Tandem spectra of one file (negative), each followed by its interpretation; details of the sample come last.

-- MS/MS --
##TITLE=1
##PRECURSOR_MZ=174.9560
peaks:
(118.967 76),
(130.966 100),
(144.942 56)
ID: Likely inorganic or metal-containing ion. A better scan would help confirm this. Confidence 0.78. It comes off at 14.5 min. CE 15.

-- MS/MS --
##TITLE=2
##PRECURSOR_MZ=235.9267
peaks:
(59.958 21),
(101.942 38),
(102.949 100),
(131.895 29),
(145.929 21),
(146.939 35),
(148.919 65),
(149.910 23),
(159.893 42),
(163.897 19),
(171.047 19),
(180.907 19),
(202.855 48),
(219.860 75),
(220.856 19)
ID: Likely inorganic or metal-containing ion. A better scan would help confirm this. Confidence 0.78. It comes off at 14.5 min. CE 15.

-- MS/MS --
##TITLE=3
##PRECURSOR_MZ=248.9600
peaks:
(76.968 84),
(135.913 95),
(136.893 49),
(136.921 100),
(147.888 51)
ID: Likely inorganic or metal-containing ion. A better scan would help confirm this. Confidence 0.78. It comes off at 14.6 min. CE 15.

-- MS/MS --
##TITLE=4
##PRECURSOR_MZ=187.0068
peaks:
(79.956 54),
(107.051 100) "C7H7O-",
(144.893 19),
(146.897 64),
(187.008 52) "precursor"
ID: [M-H]- of C7H8O4S; a weak lead is p-Cresol sulfate, Cc1ccc(OS(=O)(=O)O)cc1 or something close to it. Confidence 0.61. It comes off at 14.6 min. CE 15.
Possible structures for C7H8O4S [M-H]- (probability): 0.32 p-Cresol sulfate, Cc1ccc(OS(=O)(=O)O)cc1; 0.05 o-cresol sulfate, Cc1ccccc1OS(=O)(=O)O; 0.63 not listed

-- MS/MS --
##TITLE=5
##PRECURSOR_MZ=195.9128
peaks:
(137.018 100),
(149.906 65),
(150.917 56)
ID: Likely inorganic or metal-containing ion. A better scan would help confirm this. Confidence 0.78. It comes off at 14.6 min. CE 15.

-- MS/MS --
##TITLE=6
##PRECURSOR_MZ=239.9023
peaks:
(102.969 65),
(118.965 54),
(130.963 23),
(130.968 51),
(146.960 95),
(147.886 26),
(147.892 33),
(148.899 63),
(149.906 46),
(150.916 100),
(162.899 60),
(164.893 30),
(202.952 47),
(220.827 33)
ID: Likely inorganic or metal-containing ion. A better scan would help confirm this. Confidence 0.78. It comes off at 14.7 min. CE 15.

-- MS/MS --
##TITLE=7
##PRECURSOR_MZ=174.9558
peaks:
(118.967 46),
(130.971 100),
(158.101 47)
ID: Likely inorganic or metal-containing ion. A better scan would help confirm this. Confidence 0.78. It comes off at 14.7 min. CE 15.

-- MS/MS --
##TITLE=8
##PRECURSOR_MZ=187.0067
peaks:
(107.051 100) "C7H7O-",
(108.055 40),
(109.030 58) "C6H5O2-"
ID: C7H7O4S-; most likely C7H8O4S as [M-H]-. No structure assigned. A better scan would help confirm this. Confidence 0.93. It comes off at 14.8 min. CE 15.
Possible structures for C7H8O4S [M-H]- (probability): 0.06 (3-methylphenyl) hydrogen sulfate, Cc1cccc(OS(=O)(=O)O)c1; 0.04 p-Cresol sulfate, Cc1ccc(OS(=O)(=O)O)cc1; 0.03 o-cresol sulfate, Cc1ccccc1OS(=O)(=O)O; 0.87 not listed

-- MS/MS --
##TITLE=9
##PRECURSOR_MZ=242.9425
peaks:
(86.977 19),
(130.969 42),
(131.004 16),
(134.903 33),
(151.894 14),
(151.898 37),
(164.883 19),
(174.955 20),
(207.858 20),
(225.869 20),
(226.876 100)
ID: Likely inorganic or metal-containing ion. Confidence 0.80. It comes off at 14.8 min. CE 15.

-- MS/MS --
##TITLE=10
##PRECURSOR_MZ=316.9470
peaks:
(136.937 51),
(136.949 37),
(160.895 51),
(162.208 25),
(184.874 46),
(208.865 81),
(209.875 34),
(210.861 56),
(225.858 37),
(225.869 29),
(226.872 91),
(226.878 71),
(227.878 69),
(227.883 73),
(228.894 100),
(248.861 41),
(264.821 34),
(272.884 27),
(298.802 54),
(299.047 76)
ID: Likely inorganic or metal-containing ion. A better scan would help confirm this. Confidence 0.77. It comes off at 14.9 min. CE 15.

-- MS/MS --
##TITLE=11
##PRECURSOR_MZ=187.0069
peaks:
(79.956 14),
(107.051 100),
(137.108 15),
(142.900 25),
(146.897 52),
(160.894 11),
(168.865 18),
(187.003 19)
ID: C7H7O4S-; most likely C7H8O4S as [M-H]-. No structure assigned. It comes off at 15.0 min. CE 15.

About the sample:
MS platform: Waters SYNAPT G2-S
